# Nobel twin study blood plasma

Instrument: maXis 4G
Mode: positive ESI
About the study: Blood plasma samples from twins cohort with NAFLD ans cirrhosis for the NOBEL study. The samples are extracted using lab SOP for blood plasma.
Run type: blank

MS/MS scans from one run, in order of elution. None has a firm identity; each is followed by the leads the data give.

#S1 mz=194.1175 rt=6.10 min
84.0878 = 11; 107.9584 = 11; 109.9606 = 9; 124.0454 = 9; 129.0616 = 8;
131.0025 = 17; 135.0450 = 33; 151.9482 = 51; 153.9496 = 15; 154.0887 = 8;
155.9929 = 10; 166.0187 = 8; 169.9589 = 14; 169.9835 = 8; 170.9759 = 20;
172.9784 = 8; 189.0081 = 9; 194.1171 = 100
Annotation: Precursor loses C3H9N to 135.0450. Tentative composition C11H16NO2+. Much of the strong signal is not assigned to this ion.

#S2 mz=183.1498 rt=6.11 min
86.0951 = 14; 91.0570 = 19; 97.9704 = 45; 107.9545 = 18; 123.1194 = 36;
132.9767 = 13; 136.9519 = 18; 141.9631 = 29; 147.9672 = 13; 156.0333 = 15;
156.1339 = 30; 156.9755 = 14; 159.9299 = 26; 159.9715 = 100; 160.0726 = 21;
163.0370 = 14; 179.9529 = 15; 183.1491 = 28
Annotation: The ion is C10H19N2O+. A better scan would help confirm this. Much of the strong signal is not assigned to this ion.

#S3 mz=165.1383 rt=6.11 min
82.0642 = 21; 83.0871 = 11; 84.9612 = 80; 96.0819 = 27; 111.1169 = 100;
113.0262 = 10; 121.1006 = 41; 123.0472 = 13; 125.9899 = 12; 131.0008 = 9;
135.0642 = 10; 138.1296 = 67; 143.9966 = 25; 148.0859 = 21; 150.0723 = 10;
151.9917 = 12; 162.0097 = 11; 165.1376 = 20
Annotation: Main product ions: 121.1006 C9H13+, 111.1169 C8H15+, 82.0642 C5H8N+. Tentative composition C10H17N2+. Much of the strong signal is not assigned to this ion.

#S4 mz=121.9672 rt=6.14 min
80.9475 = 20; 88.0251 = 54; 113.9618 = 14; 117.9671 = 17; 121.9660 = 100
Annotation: Likely inorganic or metal-containing ion.

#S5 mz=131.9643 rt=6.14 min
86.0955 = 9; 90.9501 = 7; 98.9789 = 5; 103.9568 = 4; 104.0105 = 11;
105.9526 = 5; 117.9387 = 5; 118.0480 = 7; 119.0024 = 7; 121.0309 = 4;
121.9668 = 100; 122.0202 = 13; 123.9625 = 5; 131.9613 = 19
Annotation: Likely inorganic or metal-containing ion. A better scan would help confirm this.

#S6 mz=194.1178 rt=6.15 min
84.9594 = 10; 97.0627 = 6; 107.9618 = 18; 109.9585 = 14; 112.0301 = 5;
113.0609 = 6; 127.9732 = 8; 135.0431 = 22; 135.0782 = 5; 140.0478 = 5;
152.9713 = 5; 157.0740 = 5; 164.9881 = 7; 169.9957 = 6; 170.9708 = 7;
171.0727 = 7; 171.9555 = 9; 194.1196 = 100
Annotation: Precursor loses C3H9N to 135.0431. Formula: undetermined. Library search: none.

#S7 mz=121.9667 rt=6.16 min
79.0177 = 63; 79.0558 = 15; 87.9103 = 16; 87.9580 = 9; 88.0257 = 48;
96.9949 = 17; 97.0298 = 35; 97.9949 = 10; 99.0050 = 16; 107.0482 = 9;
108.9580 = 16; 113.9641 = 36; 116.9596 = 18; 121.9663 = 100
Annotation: Likely inorganic or metal-containing ion. A better scan would help confirm this.

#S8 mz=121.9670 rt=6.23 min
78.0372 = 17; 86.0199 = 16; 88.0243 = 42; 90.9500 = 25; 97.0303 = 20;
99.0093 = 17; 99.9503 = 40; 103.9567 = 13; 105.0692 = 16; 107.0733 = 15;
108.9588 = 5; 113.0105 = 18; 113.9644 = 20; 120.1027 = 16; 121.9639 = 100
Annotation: Likely inorganic or metal-containing ion. A better scan would help confirm this.

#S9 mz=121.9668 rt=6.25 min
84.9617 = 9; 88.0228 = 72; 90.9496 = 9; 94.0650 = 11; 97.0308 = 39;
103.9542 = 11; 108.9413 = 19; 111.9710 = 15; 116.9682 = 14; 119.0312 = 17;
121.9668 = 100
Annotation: Likely inorganic or metal-containing ion. A better scan would help confirm this.

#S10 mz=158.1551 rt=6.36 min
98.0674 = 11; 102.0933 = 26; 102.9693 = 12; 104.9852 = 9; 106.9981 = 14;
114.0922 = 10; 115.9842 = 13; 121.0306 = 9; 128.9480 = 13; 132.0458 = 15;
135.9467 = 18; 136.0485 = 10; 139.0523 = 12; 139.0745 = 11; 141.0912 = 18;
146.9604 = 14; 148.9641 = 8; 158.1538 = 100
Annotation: Precursor loses C4H8 to 102.0933. Formula: undetermined. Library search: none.

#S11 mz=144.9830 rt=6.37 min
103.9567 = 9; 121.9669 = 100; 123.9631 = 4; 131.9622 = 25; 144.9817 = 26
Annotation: Likely inorganic or metal-containing ion.

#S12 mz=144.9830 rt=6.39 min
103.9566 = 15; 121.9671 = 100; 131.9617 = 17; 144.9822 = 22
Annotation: Likely chromium adduct ion: CrC2H7NO3+. A better scan would help confirm this.

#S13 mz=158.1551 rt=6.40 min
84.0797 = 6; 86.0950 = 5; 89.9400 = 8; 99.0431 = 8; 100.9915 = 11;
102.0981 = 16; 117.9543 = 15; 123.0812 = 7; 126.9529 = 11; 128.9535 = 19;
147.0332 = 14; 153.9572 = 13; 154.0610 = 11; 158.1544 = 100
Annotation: Formula: undetermined. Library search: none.

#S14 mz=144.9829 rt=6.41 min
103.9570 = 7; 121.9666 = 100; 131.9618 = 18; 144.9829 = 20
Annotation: Likely chromium adduct ion: CrC2H7NO3+. A better scan would help confirm this.

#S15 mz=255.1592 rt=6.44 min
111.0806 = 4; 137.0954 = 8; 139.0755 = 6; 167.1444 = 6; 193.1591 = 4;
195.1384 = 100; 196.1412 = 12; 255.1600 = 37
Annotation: Precursor loses C2H4O2 to 195.1384. Assigned ions: 195.1384 C12H19O2+, 139.0755 C8H11O2+, 137.0954 C9H13O+, 111.0806 C7H11O+. C14H23O4+; most likely C14H22O4 as [M+H]+. No structure assigned.

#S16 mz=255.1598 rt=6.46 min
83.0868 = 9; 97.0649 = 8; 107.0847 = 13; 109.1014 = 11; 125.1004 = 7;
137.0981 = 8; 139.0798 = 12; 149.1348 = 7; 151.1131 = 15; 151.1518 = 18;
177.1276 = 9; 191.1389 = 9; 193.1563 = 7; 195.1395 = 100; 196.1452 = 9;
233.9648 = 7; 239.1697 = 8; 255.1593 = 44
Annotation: Precursor loses C2H4O2 to 195.1395, C6H10O4 to 109.1014. The ion is C14H23O4+. A better scan would help confirm this.

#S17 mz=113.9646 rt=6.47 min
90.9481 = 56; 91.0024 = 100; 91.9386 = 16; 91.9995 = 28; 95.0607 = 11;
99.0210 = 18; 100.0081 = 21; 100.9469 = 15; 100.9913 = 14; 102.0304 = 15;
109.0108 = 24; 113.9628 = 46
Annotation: Likely iron adduct ion: FeC2H4NO+. A better scan would help confirm this.

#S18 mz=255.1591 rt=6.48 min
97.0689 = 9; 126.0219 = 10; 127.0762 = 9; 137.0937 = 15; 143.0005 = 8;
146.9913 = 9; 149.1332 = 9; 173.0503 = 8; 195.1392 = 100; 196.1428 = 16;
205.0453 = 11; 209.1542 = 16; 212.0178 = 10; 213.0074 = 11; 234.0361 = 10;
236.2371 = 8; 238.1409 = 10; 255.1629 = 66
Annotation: Precursor loses CH2O2 to 209.1542. Formula: undetermined. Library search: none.

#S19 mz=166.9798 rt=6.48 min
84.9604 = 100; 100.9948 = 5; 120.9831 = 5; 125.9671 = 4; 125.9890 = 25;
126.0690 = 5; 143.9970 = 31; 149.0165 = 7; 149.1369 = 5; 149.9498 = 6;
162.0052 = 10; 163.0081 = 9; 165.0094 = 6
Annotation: Likely iron adduct ion: FeC6H7O2+.

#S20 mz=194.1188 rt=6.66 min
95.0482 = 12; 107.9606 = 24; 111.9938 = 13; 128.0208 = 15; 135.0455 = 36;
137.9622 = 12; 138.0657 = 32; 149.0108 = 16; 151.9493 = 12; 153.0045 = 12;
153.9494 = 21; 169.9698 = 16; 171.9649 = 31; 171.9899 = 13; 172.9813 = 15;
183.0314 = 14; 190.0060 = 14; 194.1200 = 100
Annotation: Precursor loses C3H9N to 135.0455. Formula: undetermined. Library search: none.

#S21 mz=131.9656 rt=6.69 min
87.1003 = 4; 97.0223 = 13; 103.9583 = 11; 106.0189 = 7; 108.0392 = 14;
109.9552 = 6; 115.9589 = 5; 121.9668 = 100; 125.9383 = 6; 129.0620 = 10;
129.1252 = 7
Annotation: Likely inorganic or metal-containing ion. A better scan would help confirm this.

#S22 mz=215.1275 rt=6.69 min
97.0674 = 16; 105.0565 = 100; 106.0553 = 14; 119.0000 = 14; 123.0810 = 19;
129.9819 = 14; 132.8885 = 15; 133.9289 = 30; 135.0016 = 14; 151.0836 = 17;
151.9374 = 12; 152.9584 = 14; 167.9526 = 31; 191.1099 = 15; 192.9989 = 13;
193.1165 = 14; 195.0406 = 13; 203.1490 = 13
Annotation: Tentative composition C11H19O4+. The call may need more than this one scan. Much of the strong signal is not assigned to this ion.

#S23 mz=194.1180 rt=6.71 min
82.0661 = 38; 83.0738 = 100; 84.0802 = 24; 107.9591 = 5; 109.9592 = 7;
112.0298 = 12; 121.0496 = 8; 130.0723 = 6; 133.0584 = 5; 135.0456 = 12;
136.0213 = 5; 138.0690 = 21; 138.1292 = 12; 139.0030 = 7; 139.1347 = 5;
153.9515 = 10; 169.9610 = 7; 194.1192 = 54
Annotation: Precursor loses C3H9N to 135.0456. Formula: undetermined. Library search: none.

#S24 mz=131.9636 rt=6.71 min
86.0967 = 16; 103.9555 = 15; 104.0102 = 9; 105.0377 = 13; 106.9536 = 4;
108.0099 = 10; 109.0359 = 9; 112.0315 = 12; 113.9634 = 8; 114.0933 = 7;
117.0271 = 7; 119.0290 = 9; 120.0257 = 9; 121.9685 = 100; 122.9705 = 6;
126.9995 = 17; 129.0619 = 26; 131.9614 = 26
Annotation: Likely inorganic or metal-containing ion. A better scan would help confirm this.

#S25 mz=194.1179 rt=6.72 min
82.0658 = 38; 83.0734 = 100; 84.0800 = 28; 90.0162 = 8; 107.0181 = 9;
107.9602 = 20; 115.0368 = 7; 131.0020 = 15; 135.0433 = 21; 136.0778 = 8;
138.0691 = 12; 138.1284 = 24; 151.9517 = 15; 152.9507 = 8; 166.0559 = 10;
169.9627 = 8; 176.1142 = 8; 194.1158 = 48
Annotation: Precursor loses C3H9N to 135.0433. Fragment formulas: 138.1284 C9H16N+, 135.0433 C8H7O2+, 84.0800 C5H10N+, 82.0658 C5H8N+. C11H16NO2+; most likely C11H15NO2 as [M+H]+. No structure assigned.
